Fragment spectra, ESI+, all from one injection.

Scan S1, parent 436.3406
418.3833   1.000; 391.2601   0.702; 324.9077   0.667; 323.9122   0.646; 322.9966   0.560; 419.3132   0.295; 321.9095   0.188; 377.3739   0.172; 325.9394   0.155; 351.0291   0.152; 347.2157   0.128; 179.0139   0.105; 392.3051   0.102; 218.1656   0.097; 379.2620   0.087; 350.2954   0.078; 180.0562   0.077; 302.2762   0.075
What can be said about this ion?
Ion formula probably C26H46NO4+. Some main peaks are unassigned, so the spectrum may be mixed. It comes off at 4768 s.

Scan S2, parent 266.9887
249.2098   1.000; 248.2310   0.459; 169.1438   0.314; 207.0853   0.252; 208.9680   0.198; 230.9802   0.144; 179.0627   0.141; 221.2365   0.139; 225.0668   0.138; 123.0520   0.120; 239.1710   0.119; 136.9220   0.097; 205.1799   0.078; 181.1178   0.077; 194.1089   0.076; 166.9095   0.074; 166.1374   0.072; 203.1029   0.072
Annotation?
Likely inorganic or metal-containing ion. This scan alone may not settle the call. It comes off at 4773 s.

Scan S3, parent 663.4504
495.2644   1.000 "C30H40O4P+"; 551.3275   0.663 "C34H48O4P+"; 607.3898   0.150 "C38H56O4P+ (C4H8 lost)"; 439.2023   0.139 "C26H32O4P+"; 663.4526   0.015 "precursor"
What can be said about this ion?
[M+H]+ of C42H63O4P, probably Tris(2,4-di-tert-butylphenyl)phosphate, CC(C)(C)c1ccc(OP(=O)(Oc2ccc(C(C)(C)C)cc2C(C)(C)C)Oc2ccc(C(C)(C)C)cc2C(C)(C)C)c(C(C)(C)C)c1. Class: Organic phosphoric acids and derivatives. It comes off at 4777 s.
Chance of each structure for C42H63O4P [M+H]+: Tris(2,4-di-tert-butylphenyl)phosphate, CC(C)(C)c1ccc(OP(=O)(Oc2ccc(C(C)(C)C)cc2C(C)(C)C)Oc2ccc(C(C)(C)C)cc2C(C)(C)C)c(C(C)(C)C)c1: 0.80 | tris(3,5-ditert-butylphenyl) phosphate, CC(C)(C)c1cc(OP(=O)(Oc2cc(C(C)(C)C)cc(C(C)(C)C)c2)Oc2cc(C(C)(C)C)cc(C(C)(C)C)c2)cc(C(C)(C)C)c1: 0.04 | other: 0.16

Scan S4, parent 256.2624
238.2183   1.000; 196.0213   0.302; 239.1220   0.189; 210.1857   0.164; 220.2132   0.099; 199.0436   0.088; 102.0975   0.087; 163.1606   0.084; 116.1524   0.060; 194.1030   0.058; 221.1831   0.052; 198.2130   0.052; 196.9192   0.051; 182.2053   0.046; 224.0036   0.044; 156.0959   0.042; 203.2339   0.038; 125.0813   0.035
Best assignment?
Ion formula probably C16H34NO+. It comes off at 4780 s.

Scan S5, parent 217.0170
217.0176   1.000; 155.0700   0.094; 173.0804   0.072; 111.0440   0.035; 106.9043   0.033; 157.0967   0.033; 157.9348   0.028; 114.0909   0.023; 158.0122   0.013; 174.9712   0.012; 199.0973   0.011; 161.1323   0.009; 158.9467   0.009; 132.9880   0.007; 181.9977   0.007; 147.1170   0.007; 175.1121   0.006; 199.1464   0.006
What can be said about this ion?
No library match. No formula scored well. Neutral losses: C3H6 to 174.9712. Small ions: 111.0440 C6H7O2+. It comes off at 4782 s.

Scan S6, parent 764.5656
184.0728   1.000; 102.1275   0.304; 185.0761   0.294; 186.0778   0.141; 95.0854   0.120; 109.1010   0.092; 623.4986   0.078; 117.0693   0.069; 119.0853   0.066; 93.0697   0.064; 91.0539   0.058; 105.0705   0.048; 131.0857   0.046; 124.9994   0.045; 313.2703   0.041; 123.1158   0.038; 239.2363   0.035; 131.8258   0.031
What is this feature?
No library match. No formula scored well. Small ions: 119.0853 C9H11+, 117.0693 C9H9+, 109.1010 C8H13+, 102.1275 C6H16N+, 95.0854 C7H11+, 93.0697 C7H9+, 91.0539 C7H7+. It comes off at 4783 s.

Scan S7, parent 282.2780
282.2787   1.000 "precursor"; 247.2416   0.376 "C18H31+ (H2O + NH3 lost)"; 265.2521   0.343 "C18H33O+ (NH3 lost)"; 97.1011   0.164 "C7H13+"; 135.1166   0.132 "C10H15+"; 114.0912   0.120 "C6H12NO+"; 111.1167   0.118 "C8H15+"; 149.1323   0.113 "C11H17+"; 95.0855   0.110 "C7H11+"; 128.1068   0.105 "C7H14NO+"; 109.1010   0.091 "C8H13+"; 121.1010   0.087 "C9H13+"; 163.1478   0.076; 142.1223   0.072 "C8H16NO+"; 100.0756   0.070 "C5H10NO+"; 111.0803   0.064 "C7H11O+"; 125.0958   0.060 "C8H13O+"; 177.1635   0.055
What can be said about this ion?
A weak lead: FA 18:1 amide, C18H35NO, [M+H]+. It comes off at 4786 s.

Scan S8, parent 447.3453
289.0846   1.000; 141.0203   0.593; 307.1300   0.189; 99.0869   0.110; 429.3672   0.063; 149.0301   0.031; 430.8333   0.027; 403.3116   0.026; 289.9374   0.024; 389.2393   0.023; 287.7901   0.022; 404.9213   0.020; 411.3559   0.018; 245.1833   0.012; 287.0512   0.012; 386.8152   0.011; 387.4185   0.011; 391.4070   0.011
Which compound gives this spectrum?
Ion formula probably C28H47O4+. This scan alone may not settle the call. Some main peaks are unassigned, so the spectrum may be mixed. It comes off at 4788 s.

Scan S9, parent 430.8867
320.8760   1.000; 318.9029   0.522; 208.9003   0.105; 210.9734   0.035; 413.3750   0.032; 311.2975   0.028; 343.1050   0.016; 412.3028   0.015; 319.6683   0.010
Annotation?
Likely inorganic or metal-containing ion. This scan alone may not settle the call. It comes off at 4790 s.

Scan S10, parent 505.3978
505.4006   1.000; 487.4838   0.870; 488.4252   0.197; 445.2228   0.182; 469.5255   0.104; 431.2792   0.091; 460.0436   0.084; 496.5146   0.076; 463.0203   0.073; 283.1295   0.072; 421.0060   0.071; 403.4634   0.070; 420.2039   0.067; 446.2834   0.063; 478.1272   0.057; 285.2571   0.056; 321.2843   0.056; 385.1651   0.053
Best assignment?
Ion formula probably C30H53N2O4+. This scan alone may not settle the call. Some main peaks are unassigned, so the spectrum may be mixed. It comes off at 4796 s.

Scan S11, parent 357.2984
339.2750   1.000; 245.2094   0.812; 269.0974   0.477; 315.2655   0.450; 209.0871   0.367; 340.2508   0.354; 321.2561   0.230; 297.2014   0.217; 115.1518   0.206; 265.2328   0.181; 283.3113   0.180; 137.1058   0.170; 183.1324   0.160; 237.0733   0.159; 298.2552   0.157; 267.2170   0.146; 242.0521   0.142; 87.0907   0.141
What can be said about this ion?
Ion formula probably C21H41O4+. Some main peaks are unassigned, so the spectrum may be mixed. It comes off at 4797 s.

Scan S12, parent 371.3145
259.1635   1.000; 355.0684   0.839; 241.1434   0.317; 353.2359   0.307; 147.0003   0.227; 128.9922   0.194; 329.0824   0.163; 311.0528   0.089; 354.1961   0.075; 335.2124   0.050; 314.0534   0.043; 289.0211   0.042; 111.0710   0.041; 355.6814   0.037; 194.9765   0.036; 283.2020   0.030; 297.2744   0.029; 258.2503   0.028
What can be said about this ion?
Ion formula C22H43O4+; adduct and structure open. This scan alone may not settle the call. Some main peaks are unassigned, so the spectrum may be mixed. It comes off at 4801 s.

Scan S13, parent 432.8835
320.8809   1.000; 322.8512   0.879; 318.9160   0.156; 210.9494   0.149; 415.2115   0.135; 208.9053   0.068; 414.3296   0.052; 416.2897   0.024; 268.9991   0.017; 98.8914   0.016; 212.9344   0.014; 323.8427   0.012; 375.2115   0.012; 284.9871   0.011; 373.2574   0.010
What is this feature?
Likely inorganic or metal-containing ion. This scan alone may not settle the call. It comes off at 4805 s.

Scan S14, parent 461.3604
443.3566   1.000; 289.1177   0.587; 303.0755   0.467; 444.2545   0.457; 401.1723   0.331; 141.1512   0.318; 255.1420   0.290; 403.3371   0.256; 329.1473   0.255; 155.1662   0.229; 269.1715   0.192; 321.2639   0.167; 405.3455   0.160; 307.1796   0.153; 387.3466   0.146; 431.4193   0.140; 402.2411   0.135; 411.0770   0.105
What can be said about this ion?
Ion formula probably C29H49O4+. It comes off at 4806 s.

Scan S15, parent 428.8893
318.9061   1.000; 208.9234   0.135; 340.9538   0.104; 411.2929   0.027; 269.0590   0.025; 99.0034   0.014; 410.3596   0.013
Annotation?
Likely inorganic or metal-containing ion. This scan alone may not settle the call. It comes off at 4808 s.

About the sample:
Organism or sample type: Mus musculus
Mass spectrometer: LTQ Orbitrap Velos
This injection: strain: C57BL/6J; extract: MPLEx chloroform/methanol, lipid phase; material: brain cortex; method: LC-MS/MS lipidomics, positive mode, C18 150 mm; treatment: West Nile virus E218A mutant; time: 4 days
Project: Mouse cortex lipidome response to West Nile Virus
